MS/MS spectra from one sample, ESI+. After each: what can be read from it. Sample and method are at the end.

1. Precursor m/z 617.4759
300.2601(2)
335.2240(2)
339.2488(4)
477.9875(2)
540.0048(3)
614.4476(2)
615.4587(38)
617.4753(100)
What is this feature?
Best ion formula, uncertain: C36H66NaO6+. Another ion of the same compound would help confirm this. Retention 5.7 min.

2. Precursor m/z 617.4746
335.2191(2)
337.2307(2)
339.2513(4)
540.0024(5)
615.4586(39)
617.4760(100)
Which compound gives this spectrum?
Best ion formula, uncertain: C36H66NaO6+. Retention 5.7 min.

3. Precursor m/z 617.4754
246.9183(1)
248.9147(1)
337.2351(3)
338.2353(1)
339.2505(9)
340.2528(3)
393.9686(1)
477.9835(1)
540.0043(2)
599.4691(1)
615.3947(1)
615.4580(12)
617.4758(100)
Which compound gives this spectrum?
Best ion formula, uncertain: C36H66NaO6+. Another ion of the same compound would help confirm this. Retention 5.7 min.

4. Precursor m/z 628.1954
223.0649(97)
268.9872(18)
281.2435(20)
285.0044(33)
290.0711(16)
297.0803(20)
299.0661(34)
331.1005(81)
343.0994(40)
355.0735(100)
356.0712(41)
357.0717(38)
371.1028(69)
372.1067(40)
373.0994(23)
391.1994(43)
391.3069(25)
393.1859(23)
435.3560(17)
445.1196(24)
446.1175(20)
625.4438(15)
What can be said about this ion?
Likely siloxane background ion. A better scan would help confirm this. Confidence 0.93. Retention 5.7 min.

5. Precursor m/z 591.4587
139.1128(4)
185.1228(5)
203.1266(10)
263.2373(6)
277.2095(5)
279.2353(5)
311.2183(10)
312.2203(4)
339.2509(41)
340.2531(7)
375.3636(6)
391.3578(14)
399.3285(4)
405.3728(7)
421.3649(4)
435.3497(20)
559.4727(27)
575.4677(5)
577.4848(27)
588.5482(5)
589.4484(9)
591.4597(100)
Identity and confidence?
Best ion formula, uncertain: C36H63O6+. A better scan would help confirm this. Retention 5.7 min.

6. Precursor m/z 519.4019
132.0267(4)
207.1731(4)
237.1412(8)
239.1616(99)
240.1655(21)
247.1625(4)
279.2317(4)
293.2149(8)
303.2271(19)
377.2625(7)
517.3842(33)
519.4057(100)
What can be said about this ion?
Best ion formula, uncertain: C32H55O5+. A better scan would help confirm this. Confidence 0.71. Retention 5.8 min.
Fragment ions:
  519.4057 C32H55O5+ precursor
  279.2317 C18H31O2+
  239.1616 C14H23O3+
  207.1731 C14H23O+

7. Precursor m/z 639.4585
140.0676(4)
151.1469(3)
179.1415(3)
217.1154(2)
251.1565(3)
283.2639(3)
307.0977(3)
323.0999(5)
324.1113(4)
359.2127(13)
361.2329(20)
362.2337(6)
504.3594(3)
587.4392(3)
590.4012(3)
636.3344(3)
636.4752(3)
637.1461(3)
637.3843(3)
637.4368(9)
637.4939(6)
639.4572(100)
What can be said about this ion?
Best ion formula, uncertain: C38H64NaO6+. A better scan would help confirm this. Retention 5.8 min.

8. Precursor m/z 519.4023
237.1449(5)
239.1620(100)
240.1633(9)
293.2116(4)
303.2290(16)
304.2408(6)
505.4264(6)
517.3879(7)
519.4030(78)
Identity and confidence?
Best ion formula, uncertain: C32H55O5+. A better scan would help confirm this. Confidence 0.72. Retention 5.8 min.
Fragment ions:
  519.4030 C32H55O5+ precursor
  303.2290 C20H31O2+
  293.2116 C18H29O3+
  239.1620 C14H23O3+
  237.1449 C14H21O3+

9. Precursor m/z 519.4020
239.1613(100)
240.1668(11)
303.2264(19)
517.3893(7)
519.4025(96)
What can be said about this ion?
Best ion formula, uncertain: C32H55O5+. A better scan would help confirm this. Confidence 0.73. Retention 5.8 min.
Fragment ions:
  519.4025 C32H55O5+ precursor
  239.1613 C14H23O3+

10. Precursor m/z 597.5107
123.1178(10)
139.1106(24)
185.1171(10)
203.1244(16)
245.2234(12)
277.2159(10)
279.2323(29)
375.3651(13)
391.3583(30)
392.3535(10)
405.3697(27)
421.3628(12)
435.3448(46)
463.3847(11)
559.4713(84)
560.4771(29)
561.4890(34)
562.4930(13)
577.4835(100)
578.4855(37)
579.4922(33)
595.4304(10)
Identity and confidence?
C36H69O6+; most likely C36H68O6 as [M+H]+. No structure assigned. A better scan would help confirm this. Confidence 0.71. Retention 5.8 min.
Fragment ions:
  579.4922 C36H67O5+ (H2O lost)
  561.4890 C36H65O4+ (2 H2O lost)
  421.3628 C27H49O3+
  405.3697 C27H49O2+
  391.3583 C26H47O2+
  279.2323 C18H31O2+
  277.2159 C18H29O2+
  245.2234 C18H29+
  185.1171 C10H17O3+
  139.1106 C9H15O+
  123.1178 C9H15+

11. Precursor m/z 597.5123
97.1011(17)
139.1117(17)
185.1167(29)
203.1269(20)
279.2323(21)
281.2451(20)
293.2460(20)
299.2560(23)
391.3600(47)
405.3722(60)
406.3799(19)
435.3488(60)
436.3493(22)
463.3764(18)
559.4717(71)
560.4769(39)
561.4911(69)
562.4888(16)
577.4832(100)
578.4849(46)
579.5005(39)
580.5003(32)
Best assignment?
Best ion formula, uncertain: C36H69O6+. A better scan would help confirm this. Confidence 0.82. Retention 5.8 min.
Fragment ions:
  579.5005 C36H67O5+ (H2O lost)
  561.4911 C36H65O4+ (2 H2O lost)
  405.3722 C27H49O2+
  299.2560 C18H35O3+
  293.2460 C19H33O2+
  281.2451 C18H33O2+
  279.2323 C18H31O2+
  203.1269 C10H19O4+
  185.1167 C10H17O3+
  139.1117 C9H15O+
  97.1011 C7H13+

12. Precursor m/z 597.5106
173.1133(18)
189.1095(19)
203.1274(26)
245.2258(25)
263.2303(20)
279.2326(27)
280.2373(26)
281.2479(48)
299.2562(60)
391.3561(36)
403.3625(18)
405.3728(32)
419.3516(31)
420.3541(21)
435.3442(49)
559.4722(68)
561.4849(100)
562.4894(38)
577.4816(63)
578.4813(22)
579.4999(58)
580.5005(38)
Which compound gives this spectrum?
Best ion formula, uncertain: C36H69O6+. A better scan would help confirm this. Confidence 0.75. Retention 5.8 min.
Fragment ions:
  579.4999 C36H67O5+ (H2O lost)
  561.4849 C36H65O4+ (2 H2O lost)
  405.3728 C27H49O2+
  391.3561 C26H47O2+
  299.2562 C18H35O3+
  281.2479 C18H33O2+
  279.2326 C18H31O2+
  245.2258 C18H29+
  203.1274 C10H19O4+
  189.1095 C9H17O4+

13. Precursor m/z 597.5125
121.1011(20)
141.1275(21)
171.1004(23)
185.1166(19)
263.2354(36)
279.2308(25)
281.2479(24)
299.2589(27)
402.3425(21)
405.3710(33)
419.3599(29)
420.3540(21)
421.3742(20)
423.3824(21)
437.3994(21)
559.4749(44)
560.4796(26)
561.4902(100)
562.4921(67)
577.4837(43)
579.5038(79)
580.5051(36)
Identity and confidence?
Best ion formula, uncertain: C36H69O6+. A better scan would help confirm this. Confidence 0.69. Retention 5.9 min.
Fragment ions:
  561.4902 C36H65O4+ (2 H2O lost)
  437.3994 C28H53O3+
  423.3824 C27H51O3+
  405.3710 C27H49O2+
  299.2589 C18H35O3+
  281.2479 C18H33O2+
  279.2308 C18H31O2+
  263.2354 C18H31O+
  185.1166 C10H17O3+
  171.1004 C9H15O3+
  141.1275 C9H17O+
  121.1011 C9H13+

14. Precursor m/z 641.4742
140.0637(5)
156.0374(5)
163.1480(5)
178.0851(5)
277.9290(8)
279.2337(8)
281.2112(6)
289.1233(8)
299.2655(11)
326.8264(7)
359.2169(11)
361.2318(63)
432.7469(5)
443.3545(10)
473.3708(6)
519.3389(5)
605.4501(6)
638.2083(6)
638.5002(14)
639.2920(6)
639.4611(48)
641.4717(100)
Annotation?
Best ion formula, uncertain: C40H65O6+. A better scan would help confirm this. Retention 5.9 min.

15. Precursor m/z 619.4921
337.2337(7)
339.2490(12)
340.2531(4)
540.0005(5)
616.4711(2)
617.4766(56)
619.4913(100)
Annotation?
Best ion formula, uncertain: C36H68NaO6+. Another ion of the same compound would help confirm this. Retention 5.9 min.

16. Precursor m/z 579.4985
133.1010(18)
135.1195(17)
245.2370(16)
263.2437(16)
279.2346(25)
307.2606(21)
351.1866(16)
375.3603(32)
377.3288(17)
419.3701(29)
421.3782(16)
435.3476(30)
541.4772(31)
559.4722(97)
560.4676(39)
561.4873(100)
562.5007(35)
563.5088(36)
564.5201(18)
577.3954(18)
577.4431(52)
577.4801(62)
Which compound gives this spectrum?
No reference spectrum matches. Tentative formulas, best first: C37H63N4O+ (score 0.09, explains 59%). Losses from the precursor: H2O to 561.4873. Small ions: 133.1010 C10H13+. Retention 5.9 min.

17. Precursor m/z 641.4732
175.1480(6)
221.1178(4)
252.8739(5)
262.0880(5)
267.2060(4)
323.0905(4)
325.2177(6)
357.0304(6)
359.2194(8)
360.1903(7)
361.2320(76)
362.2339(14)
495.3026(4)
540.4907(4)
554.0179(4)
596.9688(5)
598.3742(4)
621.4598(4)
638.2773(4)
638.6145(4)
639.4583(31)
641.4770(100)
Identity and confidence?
Best ion formula, uncertain: C40H65O6+. A better scan would help confirm this. Confidence 0.70. Retention 5.9 min.
Fragment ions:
  641.4770 C40H65O6+ precursor
  361.2320 C22H33O4+
  359.2194 C22H31O4+
  325.2177 C22H29O2+
  221.1178 C13H17O3+
  175.1480 C13H19+

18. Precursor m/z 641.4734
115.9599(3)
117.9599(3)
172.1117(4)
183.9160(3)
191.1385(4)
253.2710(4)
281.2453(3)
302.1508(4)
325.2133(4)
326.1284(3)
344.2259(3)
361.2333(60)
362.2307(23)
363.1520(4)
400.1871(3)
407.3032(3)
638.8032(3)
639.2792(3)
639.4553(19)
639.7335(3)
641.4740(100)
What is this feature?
Best ion formula, uncertain: C40H65O6+. A better scan would help confirm this. Confidence 0.73. Retention 5.9 min.
Fragment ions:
  641.4740 C40H65O6+ precursor
  361.2333 C22H33O4+
  325.2133 C22H29O2+
  281.2453 C18H33O2+

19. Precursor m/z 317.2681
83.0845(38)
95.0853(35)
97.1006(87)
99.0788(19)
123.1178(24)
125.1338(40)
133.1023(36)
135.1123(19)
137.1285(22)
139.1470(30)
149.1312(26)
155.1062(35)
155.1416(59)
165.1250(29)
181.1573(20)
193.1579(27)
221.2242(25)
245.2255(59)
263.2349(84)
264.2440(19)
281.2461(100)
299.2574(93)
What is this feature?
[M+H]+ of C18H36O4; a weak lead is 9,10-Dihydroxystearic acid, CCCCCCCCC(O)C(O)CCCCCCCC(=O)O or something close to it. Confidence 0.58. Retention 5.9 min.
Candidates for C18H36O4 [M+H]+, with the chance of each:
  9,10-Dihydroxystearic acid, CCCCCCCCC(O)C(O)CCCCCCCC(=O)O: 45%
  9,18-dihydroxyoctadecanoic acid, O=C(O)CCCCCCCC(O)CCCCCCCCCO: 7%
  8,11-dihydroxyoctadecanoic acid, CCCCCCCC(O)CCC(O)CCCCCCC(=O)O: 3%
  not listed: 45%
Fragment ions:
  299.2574 C18H35O3+ (H2O lost)
  281.2461 C18H33O2+ (2 H2O lost)
  263.2349 C18H31O+ (3 H2O lost)
  245.2255 C18H29+ (H8O4 lost)
  221.2242 C16H29+ (C2H8O4 lost)
  165.1250 C11H17O+
  155.1416 C10H19O+
  155.1062 C9H15O2+
  149.1312 C11H17+
  139.1470 C10H19+
  133.1023 C10H13+
  123.1178 C9H15+
  99.0788 C6H11O+
  97.1006 C7H13+
  95.0853 C7H11+
  83.0845 C6H11+

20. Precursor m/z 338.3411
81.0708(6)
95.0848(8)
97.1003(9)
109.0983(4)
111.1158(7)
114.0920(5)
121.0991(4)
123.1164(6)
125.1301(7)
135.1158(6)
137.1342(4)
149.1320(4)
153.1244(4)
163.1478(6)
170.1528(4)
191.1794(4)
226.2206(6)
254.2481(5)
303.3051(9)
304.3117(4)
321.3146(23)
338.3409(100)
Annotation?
A weak lead: FA 22:1 amide, C22H43NO, [M+H]+. Confidence 0.59. Retention 5.9 min.
Fragment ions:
  338.3409 C22H44NO+ precursor
  321.3146 C22H41O+ (NH3 lost)
  303.3051 C22H39+ (H2O + NH3 lost)
  254.2481 C16H32NO+ (C6H12 lost)
  170.1528 C10H20NO+
  163.1478 C12H19+
  149.1320 C11H17+
  135.1158 C10H15+
  123.1164 C9H15+
  121.0991 C9H13+
  114.0920 C6H12NO+
  111.1158 C8H15+
  97.1003 C7H13+
  95.0848 C7H11+
  81.0708 C6H9+

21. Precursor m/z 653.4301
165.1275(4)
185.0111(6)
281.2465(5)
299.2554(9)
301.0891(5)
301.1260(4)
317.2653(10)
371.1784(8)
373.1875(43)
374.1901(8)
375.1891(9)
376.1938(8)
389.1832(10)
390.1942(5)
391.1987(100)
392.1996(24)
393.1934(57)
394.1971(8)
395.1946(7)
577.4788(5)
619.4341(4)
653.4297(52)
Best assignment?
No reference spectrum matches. Tentative formulas, best first: C35H62N2O7P+ (score 0.10, explains 93%). Retention 5.9 min.

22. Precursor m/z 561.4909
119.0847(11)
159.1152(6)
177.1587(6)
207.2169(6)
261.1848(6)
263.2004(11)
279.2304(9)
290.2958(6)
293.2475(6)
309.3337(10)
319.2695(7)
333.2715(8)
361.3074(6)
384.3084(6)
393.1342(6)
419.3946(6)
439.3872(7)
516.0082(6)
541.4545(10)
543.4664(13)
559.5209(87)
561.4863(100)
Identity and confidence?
Best ion formula, uncertain: C36H65O4+. A better scan would help confirm this. Retention 6.0 min.

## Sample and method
Species: Homo sapiens
Acquired on: maXis
Title: DrugMetabolism
